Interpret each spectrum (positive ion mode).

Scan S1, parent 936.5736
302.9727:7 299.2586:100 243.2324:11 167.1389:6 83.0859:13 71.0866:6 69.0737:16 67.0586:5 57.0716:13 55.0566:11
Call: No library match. No formula scored well. Low-mass fragments fit 83.0859 C6H11+, 71.0866 C5H11+, 57.0716 C4H9+. Retention 1546 s.

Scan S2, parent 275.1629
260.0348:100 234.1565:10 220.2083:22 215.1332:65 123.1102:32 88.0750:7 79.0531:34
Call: The ion is C15H24NaO3+. This ion alone may not settle the call. Retention 1484 s.

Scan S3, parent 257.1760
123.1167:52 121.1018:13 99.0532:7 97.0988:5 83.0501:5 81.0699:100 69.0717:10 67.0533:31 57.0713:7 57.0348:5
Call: Ion formula probably C14H25O4+. (p = 0.58). Retention 1512 s.
Possible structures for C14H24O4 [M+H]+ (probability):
  CC(C)CCCCCC(=O)OCC1COC(=O)C1 (in silico) (0.10)
  something else (0.90)
Assigned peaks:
  123.1167: C9H15+
  121.1018: C9H13+
  83.0501: C5H7O+
  81.0699: C6H9+
  67.0533: C5H7+
  57.0713: C4H9+
  57.0348: C3H5O+

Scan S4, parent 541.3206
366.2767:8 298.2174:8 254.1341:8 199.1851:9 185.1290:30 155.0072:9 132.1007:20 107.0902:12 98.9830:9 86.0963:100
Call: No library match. No formula scored well. Low-mass fragments fit 86.0963 C5H12N+. Often a marker: 86.0963 (leucine or isoleucine immonium); isomers are possible. Retention 1506 s.

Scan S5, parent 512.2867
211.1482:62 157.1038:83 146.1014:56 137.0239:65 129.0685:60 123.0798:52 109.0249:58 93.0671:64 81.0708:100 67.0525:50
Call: Ion formula probably C26H42NO9+. (p = 0.58). Retention 1539 s.
Assigned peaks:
  211.1482: C16H19+
  137.0239: C7H5O3+
  129.0685: C10H9+
  123.0798: C8H11O+
  81.0708: C6H9+
  67.0525: C5H7+

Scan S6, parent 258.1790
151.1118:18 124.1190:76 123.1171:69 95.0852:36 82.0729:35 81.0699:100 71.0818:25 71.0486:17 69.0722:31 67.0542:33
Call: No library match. No formula scored well. Low-mass fragments fit 123.1171 C9H15+. Retention 1517 s.

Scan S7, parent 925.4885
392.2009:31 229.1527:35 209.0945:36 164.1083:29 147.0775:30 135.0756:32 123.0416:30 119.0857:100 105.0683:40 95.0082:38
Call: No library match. No formula scored well. Retention 1541 s.

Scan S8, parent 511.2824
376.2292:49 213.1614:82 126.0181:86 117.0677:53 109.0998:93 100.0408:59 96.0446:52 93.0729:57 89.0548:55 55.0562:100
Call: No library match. No formula scored well. Low-mass fragments fit 100.0408 C4H6NO2+. Retention 1478 s.

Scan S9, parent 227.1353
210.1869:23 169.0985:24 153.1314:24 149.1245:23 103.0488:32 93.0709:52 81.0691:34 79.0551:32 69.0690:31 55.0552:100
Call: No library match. No formula scored well. Low-mass fragments fit 69.0690 C5H9+, 55.0552 C4H7+. Retention 1523 s.

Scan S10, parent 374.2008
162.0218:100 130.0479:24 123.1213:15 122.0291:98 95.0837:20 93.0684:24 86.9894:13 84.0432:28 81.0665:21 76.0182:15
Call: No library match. No formula scored well. Retention 1536 s.

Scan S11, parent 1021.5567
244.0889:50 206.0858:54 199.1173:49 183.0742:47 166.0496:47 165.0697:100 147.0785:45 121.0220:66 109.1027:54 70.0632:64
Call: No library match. No formula scored well. Low-mass fragments fit 109.1027 C8H13+, 70.0632 C4H8N+. Often a marker: 70.0632 (proline immonium); isomers are possible. Retention 1543 s.

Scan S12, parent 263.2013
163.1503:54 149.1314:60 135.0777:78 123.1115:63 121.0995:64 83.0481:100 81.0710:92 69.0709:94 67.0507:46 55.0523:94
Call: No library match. Tentative formulas, best first: C17H27O2+, score 0.55. Assuming C17H27O2+: assigned ions: 149.1314 C11H17+, 121.0995 C9H13+, 83.0481 C5H7O+, 81.0710 C6H9+, 69.0709 C5H9+, 55.0523 C4H7+. Retention 1517 s.

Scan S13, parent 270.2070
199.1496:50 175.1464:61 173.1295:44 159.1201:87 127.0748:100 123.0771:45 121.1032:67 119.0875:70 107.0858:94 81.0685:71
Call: The ion is C15H28NO3+. Some main peaks are unassigned, so the spectrum may be mixed. Retention 1472 s.

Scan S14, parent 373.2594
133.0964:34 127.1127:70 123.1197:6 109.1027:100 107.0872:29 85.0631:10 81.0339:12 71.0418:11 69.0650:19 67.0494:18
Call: Ion formula probably C20H37O6+. (p = 0.73). Retention 1487 s.
Assigned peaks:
  127.1127: C8H15O+
  109.1027: C8H13+
  107.0872: C8H11+
  85.0631: C5H9O+
  81.0339: C5H5O+

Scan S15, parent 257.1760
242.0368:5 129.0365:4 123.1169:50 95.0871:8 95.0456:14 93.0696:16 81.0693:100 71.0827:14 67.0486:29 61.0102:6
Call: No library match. Tentative formulas, best first: C14H25O4+, score 0.46; C15H21N4+, score 0.12. Low-mass fragments fit 95.0871 C7H11+. Retention 1561 s.

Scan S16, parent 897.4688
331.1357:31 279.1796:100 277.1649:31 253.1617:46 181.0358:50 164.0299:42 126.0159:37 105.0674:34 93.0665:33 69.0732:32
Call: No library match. No formula scored well. Retention 1522 s.

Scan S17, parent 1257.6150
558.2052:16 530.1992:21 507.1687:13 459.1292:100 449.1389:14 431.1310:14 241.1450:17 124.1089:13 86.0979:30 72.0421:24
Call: Ion formula probably C61H85N12O17+. Likely class: Peptidomimetics. (p = 0.63). Retention 1538 s.
Possible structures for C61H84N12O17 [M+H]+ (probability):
  Cc1c2oc3c(C)ccc(C(=O)NC4C(=O)NC(C(C)C)C(=O)N5C(C)CC(O)C5C(=O)N(C)CC(=O)N(C)C(C(C)C)C(=O)OC4C)c3nc-2c(C(=O)NC2C(=O)NC(C(C)C)C(=O)N3CCCC3C(=O)N(C)CC(=O)N(C)C(C)C(=O)OC2C)c(N)c1=O (0.20)
  Cc1c2oc3c(C)ccc(C(=O)NC4C(=O)NC(C(C)O)C(=O)N5CCCC5C(=O)N(C)CC(=O)N(C)C(C(C)C)C(=O)OC4C)c3nc-2c(C(=O)NC2C(=O)NC(C(C)C)C(=O)N3CCCC3C(=O)N(C)CC(=O)N(C)C(C(C)C)C(=O)OC2C)c(N)c1=O (0.19)
  something else (0.61)
Assigned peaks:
  86.0979: C5H12N+

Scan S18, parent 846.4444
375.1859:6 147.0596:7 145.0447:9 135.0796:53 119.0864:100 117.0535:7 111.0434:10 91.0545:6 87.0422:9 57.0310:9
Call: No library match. No formula scored well. Low-mass fragments fit 117.0535 C5H9O3+, 87.0422 C4H7O2+. Retention 1546 s.

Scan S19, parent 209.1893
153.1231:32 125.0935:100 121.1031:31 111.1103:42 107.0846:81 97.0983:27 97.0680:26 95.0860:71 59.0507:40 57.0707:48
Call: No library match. No formula scored well. Low-mass fragments fit 95.0860 C7H11+, 59.0507 C3H7O+, 57.0707 C4H9+. Retention 1497 s.

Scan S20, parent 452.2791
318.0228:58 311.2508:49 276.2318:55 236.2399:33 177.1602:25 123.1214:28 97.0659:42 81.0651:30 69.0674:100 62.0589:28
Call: Ion formula probably C21H43NO7P+. A better scan would help confirm this. Some main peaks are unassigned, so the spectrum may be mixed. Retention 1552 s.

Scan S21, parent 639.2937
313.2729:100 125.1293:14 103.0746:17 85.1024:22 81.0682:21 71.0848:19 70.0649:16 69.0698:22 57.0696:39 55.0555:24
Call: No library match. No formula scored well. Low-mass fragments fit 85.1024 C6H13+, 71.0848 C5H11+, 70.0649 C4H8N+, 69.0698 C5H9+, 57.0696 C4H9+, 55.0555 C4H7+. Often a marker: 70.0649 (proline immonium); isomers are possible. Retention 1494 s.

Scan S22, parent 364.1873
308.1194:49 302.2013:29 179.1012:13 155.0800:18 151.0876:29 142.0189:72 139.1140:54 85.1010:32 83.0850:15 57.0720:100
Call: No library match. No formula scored well. Low-mass fragments fit 85.1010 C6H13+, 83.0850 C6H11+. Retention 1473 s.

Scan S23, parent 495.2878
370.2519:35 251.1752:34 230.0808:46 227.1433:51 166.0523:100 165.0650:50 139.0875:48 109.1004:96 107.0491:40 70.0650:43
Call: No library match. Tentative formulas, best first: C26H43N2O5S+, score 0.11. Low-mass fragments fit 70.0650 C4H8N+. Often a marker: 70.0650 (proline immonium); isomers are possible. Retention 1562 s.

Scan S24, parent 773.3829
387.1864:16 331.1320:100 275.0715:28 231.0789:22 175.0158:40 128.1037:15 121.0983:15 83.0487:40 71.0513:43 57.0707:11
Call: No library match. No formula scored well. Low-mass fragments fit 57.0707 C4H9+. Retention 1524 s.

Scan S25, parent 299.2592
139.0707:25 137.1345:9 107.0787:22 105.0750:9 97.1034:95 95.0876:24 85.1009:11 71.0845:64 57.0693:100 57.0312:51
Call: The ion is C18H35O3+. Some main peaks are unassigned, so the spectrum may be mixed. Retention 1546 s.

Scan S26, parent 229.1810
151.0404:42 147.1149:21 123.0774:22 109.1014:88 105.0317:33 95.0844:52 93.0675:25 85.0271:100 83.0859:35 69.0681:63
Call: Ion formula probably C13H25O3+. (p = 0.84). Retention 1562 s.
Assigned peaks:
  147.1149: C11H15+ (C2H10O3 lost)
  109.1014: C8H13+
  95.0844: C7H11+
  85.0271: C4H5O2+
  83.0859: C6H11+
  69.0681: C5H9+

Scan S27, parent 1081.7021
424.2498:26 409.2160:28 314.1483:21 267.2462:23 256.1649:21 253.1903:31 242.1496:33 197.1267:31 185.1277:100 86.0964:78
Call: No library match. No formula scored well. Low-mass fragments fit 86.0964 C5H12N+. Often a marker: 86.0964 (leucine or isoleucine immonium); isomers are possible. Retention 1511 s.

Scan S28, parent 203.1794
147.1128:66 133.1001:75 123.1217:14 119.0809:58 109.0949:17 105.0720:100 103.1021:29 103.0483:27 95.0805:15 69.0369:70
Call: Ion formula probably C15H23+. Some main peaks are unassigned, so the spectrum may be mixed. Retention 1558 s.

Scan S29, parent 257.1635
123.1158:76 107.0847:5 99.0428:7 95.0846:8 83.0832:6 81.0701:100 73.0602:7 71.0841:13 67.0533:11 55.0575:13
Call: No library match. Tentative formulas, best first: C16H21N2O+, score 0.21. Low-mass fragments fit 71.0841 C5H11+. Retention 1518 s.

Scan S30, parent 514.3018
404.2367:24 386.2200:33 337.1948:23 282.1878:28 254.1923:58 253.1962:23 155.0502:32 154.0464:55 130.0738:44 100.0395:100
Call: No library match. No formula scored well. Retention 1520 s.

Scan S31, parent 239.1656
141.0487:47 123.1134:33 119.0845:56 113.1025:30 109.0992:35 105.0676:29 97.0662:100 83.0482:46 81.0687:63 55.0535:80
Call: Ion formula probably C14H23O3+. (p = 0.87). Retention 1490 s.
Possible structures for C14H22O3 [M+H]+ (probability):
  CC1(C)CC2OC(=O)CCC3OC3(C)CCC21 (0.05)
  rumphellolide I, CC1(C)CC2C3CCC(O)C(C)(O3)C(=O)CC21 (0.05)
  something else (0.90)
Assigned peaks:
  119.0845: C9H11+
  109.0992: C8H13+
  97.0662: C6H9O+
  83.0482: C5H7O+
  81.0687: C6H9+
  55.0535: C4H7+

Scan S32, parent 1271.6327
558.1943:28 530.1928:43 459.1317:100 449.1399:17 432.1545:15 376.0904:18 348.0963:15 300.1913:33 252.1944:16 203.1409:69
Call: [M+H]+ of C62H86N12O17; a weak lead is Actinomycin X0(beta), Cc1c2oc3c(C)ccc(C(=O)NC4C(=O)NC(C(C)C)C(=O)N5CCCC5C(=O)N(C)CC(=O)N(C)C(C(C)C)C(=O)OC4C)c3nc-2c(C(=O)NC2C(=O)NC(C(C)C)C(=O)N3CC(O)CC3C(=O)N(C)CC(=O)N(C)C(C(C)C)C(=O)OC2C)c(N)c1=O or something close to it. (p = 0.64). Retention 1555 s.
Possible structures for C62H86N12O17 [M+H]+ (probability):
  Actinomycin X0(beta), Cc1c2oc3c(C)ccc(C(=O)NC4C(=O)NC(C(C)C)C(=O)N5CCCC5C(=O)N(C)CC(=O)N(C)C(C(C)C)C(=O)OC4C)c3nc-2c(C(=O)NC2C(=O)NC(C(C)C)C(=O)N3CC(O)CC3C(=O)N(C)CC(=O)N(C)C(C(C)C)C(=O)OC2C)c(N)c1=O (0.21)
  Cc1c2oc3c(C)c(O)c(N)c(C(=O)NC4C(=O)NC(C(C)C)C(=O)N5CCCC5C(=O)N(C)CC(=O)N(C)C(C(C)C)C(=O)OC4C)c3nc-2c(C(=O)NC2C(=O)NC(C(C)C)C(=O)N3CCCC3C(=O)N(C)CC(=O)N(C)C(C(C)C)C(=O)OC2C)cc1=O (0.12)
  Cc1c2oc3c(C)ccc(C(=O)NC4C(=O)NC(C(C)C)C(=O)N5CC(O)CC5C(=O)N(C)CC(=O)N(C)C(C(C)C)C(=O)OC4C)c3nc-2c(C(=O)NC2C(=O)NC(C(C)C)C(=O)N3CCCC3C(=O)N(C)CC(=O)N(C)C(C(C)C)C(=O)OC2C)c(N)c1=O (0.07)
  something else (0.60)

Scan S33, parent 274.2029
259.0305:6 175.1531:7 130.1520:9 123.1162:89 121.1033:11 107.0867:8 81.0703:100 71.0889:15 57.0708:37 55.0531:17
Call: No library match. Tentative formulas, best first: C14H28NO4+, score 0.64. If right, neutral C14H27NO4, [M+H]+. Assuming C14H28NO4+: fragments: 123.1162 C9H15+, 107.0867 C8H11+, 81.0703 C6H9+, 57.0708 C4H9+, 55.0531 C4H7+. Retention 1512 s.

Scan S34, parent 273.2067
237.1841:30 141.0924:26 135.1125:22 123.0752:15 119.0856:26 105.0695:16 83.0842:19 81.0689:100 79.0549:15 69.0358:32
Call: Ion formula probably C15H29O4+. (p = 0.63). Retention 1502 s.
Possible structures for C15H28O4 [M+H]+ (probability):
  7,10-Epoxy-2-farnesene-1,6,11-triol, CC(=CCO)CCC(O)C1(C)CCC(C(C)(C)O)O1 (0.12)
  7,10-epoxycycloneran-3,11,12-triol, CC1C(C2(C)CCC(C(C)(O)CO)O2)CCC1(C)O (0.05)
  something else (0.83)
Assigned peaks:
  237.1841: C15H25O2+ (2 H2O lost)
  141.0924: C8H13O2+
  119.0856: C9H11+
  105.0695: C8H9+
  83.0842: C6H11+
  81.0689: C6H9+
  79.0549: C6H7+

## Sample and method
Organism: Nocardia sp.
Acquired on: 6530A Q-TOF LC/MS
Study design: Extracts of environmental Streptomyces and Nocardia actinobacterial isolates from Mexico were profiled by LC-MS/MS for natural products discovery. The design is a survey of isolates without treatment groups.
Latitude and longitude as deposited: 26.59 N, 102.03 W
Strain: CC227C
Data set: Mexican Actinobacterial Isolates
MassIVE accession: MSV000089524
